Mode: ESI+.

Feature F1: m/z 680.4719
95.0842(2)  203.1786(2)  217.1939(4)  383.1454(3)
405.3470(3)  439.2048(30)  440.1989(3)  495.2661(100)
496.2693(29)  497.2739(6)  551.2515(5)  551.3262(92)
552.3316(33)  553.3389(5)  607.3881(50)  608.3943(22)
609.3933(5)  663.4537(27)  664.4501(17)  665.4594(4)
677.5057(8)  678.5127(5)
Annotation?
[M+NH4]+ of C42H63O4P, probably Tris(2,4-di-tert-butylphenyl)phosphate, CC(C)(C)c1ccc(OP(=O)(Oc2ccc(C(C)(C)C)cc2C(C)(C)C)Oc2ccc(C(C)(C)C)cc2C(C)(C)C)c(C(C)(C)C)c1. Observed at 914 s.
Annotated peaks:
495.2661 = C30H40O4P+
551.3262 = C34H48O4P+
607.3881 = C38H56O4P+
663.4537 = C42H64O4P+
664.4501 = C41H63NO4P+
Candidates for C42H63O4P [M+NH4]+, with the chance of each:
Tris(2,4-di-tert-butylphenyl)phosphate, CC(C)(C)c1ccc(OP(=O)(Oc2ccc(C(C)(C)C)cc2C(C)(C)C)Oc2ccc(C(C)(C)C)cc2C(C)(C)C)c(C(C)(C)C)c1 0.80
none of these 0.20

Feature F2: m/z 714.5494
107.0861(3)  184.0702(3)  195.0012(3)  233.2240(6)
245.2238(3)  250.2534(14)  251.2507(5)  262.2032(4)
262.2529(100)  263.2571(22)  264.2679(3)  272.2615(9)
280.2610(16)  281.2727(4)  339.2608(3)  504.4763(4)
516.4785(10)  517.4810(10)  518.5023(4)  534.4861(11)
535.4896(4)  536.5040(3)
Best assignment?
C40H76NO9+; most likely C40H75NO9 as [M+H]+. No structure assigned. Observed at 802 s.
Annotated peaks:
250.2534 = C17H32N+
262.2529 = C18H32N+
516.4785 = C34H62NO2+
517.4810 = C31H65O5+
534.4861 = C34H64NO3+

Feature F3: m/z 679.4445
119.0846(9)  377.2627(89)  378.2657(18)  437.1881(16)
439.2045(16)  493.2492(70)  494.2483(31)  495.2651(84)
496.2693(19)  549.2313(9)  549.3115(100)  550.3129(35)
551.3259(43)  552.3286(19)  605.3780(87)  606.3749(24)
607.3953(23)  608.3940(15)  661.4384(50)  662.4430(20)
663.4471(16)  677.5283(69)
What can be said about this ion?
Precursor loses H2O to 661.4384. Low-mass fragments fit 119.0846 C9H11+. Observed at 950 s.

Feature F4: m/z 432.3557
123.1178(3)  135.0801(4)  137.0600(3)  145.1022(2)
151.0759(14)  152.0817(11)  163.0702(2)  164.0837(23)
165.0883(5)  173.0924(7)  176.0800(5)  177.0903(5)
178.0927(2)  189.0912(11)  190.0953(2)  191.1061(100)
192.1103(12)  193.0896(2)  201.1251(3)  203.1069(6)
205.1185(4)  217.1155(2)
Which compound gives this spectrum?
Candidate ion formulas, none certain: C26H46N3O2+ 0.24. Observed at 824 s.

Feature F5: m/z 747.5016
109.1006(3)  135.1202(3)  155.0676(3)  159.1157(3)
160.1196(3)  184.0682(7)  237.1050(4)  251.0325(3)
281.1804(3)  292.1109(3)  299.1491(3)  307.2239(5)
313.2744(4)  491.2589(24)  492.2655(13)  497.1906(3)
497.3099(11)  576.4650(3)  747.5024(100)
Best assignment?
Low-mass fragments fit 159.1157 C12H15+, 109.1006 C8H13+. Observed at 879 s.

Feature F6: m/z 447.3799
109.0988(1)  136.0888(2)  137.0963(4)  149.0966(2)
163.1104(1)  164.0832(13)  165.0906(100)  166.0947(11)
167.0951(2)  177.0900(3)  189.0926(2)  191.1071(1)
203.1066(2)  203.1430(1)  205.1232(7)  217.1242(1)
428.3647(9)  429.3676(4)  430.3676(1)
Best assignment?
Tentative composition C29H51O3+. Another ion of the same compound would help confirm this. Observed at 796 s.
Annotated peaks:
164.0832 = C10H12O2+•
165.0906 = C10H13O2+

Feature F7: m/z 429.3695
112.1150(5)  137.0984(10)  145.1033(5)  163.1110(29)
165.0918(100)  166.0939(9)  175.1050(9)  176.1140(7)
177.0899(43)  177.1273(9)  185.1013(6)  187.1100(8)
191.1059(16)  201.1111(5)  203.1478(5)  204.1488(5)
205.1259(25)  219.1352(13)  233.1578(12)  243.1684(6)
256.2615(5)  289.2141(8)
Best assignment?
The ion is C29H49O2+. A better scan would help confirm this. Observed at 915 s.

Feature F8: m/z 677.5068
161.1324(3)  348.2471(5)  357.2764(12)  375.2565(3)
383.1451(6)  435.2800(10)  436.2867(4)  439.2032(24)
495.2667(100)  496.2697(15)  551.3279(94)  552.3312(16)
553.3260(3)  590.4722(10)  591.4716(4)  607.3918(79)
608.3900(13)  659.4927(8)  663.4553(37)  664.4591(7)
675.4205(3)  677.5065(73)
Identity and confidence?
Tentative composition C37H70N2NaO7+. Another ion of the same compound would help confirm this. Much of the strong signal is not assigned to this ion. Observed at 918 s.

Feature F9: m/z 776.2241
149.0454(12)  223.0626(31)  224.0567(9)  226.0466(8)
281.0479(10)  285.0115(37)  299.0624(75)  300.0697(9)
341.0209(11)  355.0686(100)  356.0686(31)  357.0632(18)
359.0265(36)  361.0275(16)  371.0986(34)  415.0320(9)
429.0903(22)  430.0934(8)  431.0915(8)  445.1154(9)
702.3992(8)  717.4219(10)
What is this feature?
Reads as siloxane background ion. Observed at 940 s.

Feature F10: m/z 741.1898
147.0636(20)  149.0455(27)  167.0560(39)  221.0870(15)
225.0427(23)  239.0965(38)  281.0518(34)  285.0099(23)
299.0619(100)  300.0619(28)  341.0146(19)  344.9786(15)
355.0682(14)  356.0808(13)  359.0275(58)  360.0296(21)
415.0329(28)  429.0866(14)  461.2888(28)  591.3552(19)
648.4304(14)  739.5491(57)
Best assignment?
Low-mass fragments fit 167.0560 C6H7N4O2+, 149.0455 C6H5N4O+. Observed at 943 s.

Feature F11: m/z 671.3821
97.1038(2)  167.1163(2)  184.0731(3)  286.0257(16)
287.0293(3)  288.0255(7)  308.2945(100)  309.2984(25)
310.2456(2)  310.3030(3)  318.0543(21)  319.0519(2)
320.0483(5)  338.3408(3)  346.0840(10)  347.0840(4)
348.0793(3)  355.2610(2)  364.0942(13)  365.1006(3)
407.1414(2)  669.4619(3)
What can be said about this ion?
Tentative composition C38H56ClN2O6+. Observed at 842 s.
Annotated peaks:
286.0257 = C15H9ClNO3+
288.0255 = C11H11ClNO6+
308.2945 = C20H38NO+
Candidates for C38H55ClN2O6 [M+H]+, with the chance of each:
CCCCCCCCC=CCCCCCCCC(=O)NCCOCc1nc(C)c(C(=O)OC)c(-c2ccccc2Cl)c1C(=O)OCC (in silico) 0.21
none of these 0.79

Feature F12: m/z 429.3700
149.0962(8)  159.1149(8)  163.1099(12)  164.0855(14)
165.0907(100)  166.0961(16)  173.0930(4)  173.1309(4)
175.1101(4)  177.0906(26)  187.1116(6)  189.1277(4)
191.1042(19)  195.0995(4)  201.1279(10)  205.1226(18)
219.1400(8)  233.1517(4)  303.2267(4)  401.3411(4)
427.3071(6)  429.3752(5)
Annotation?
The ion is C29H49O2+. Likely class: Prenol lipids. A better scan would help confirm this. Observed at 976 s.
Annotated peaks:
149.0962 = C10H13O+
165.0907 = C10H13O2+
177.0906 = C11H13O2+
187.1116 = C13H15O+
189.1277 = C13H17O+
201.1279 = C14H17O+
205.1226 = C13H17O2+
429.3752 = precursor
Candidates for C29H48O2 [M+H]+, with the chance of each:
Cc1c(C)c2c(c(C)c1O)CCC(C)(C=CCC(C)CCCC(C)CCCC(C)C)O2 0.23
none of these 0.77

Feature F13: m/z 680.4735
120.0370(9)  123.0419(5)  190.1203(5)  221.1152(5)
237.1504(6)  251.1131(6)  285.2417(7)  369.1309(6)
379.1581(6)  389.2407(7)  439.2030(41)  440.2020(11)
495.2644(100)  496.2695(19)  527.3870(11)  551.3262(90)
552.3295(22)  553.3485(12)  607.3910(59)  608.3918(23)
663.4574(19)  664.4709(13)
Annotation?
[M+NH4]+ of C42H63O4P, probably Tris(2,4-di-tert-butylphenyl)phosphate, CC(C)(C)c1ccc(OP(=O)(Oc2ccc(C(C)(C)C)cc2C(C)(C)C)Oc2ccc(C(C)(C)C)cc2C(C)(C)C)c(C(C)(C)C)c1. Likely class: Organic phosphoric acids and derivatives. Observed at 911 s.
Annotated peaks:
439.2030 = C26H32O4P+
495.2644 = C30H40O4P+
551.3262 = C34H48O4P+
607.3910 = C38H56O4P+
Candidates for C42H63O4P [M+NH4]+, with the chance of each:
Tris(2,4-di-tert-butylphenyl)phosphate, CC(C)(C)c1ccc(OP(=O)(Oc2ccc(C(C)(C)C)cc2C(C)(C)C)Oc2ccc(C(C)(C)C)cc2C(C)(C)C)c(C(C)(C)C)c1 0.82
none of these 0.18

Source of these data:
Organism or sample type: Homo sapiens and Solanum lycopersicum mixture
Mass spectrometer: maXis
Extract: 70/30 methanol/water, SPE Oasis HLB
Serum percent: 20
Material: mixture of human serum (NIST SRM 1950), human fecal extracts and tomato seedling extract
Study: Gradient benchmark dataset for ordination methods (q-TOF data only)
Tags: Non targeted LC-MS/MS, metabolomics, Benchmarking dataset, Gradient benchmarking dataset, Pyramid benchmarking dataset
Accession: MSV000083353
